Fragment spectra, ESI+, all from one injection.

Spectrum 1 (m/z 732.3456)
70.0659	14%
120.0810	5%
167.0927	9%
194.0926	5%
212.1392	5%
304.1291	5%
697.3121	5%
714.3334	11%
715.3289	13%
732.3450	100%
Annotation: Fragments with one fitting formula: 120.0810 C8H10N+, 70.0659 C4H8N+. Commonly read as 120.0810 (phenylalanine immonium), 70.0659 (proline immonium), though other structures fit. No formula scored well. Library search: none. Observed at 7.6 min.

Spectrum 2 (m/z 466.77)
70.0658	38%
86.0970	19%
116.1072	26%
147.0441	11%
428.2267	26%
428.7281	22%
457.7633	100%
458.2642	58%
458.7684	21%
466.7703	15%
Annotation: Fragments with one fitting formula: 116.1072 C6H14NO+, 86.0970 C5H12N+, 70.0658 C4H8N+. Commonly read as 86.0970 (leucine or isoleucine immonium), 70.0658 (proline immonium), though other structures fit. No formula scored well. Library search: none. Observed at 7.6 min.

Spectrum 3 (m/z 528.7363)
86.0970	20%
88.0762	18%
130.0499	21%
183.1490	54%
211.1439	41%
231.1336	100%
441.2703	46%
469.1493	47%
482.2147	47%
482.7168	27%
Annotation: Fragments with one fitting formula: 130.0499 C5H8NO3+, 88.0762 C4H10NO+, 86.0970 C5H12N+. Commonly read as 86.0970 (leucine or isoleucine immonium), though other structures fit. No formula scored well. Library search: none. Observed at 7.6 min.

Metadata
Species: Theonella swinhoei
Instrument: Q Exactive
Preparation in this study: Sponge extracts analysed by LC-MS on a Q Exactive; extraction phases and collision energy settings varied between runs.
Material: sponge tissue
Dataset: Theonella swinhoei (white chemotype)
MassIVE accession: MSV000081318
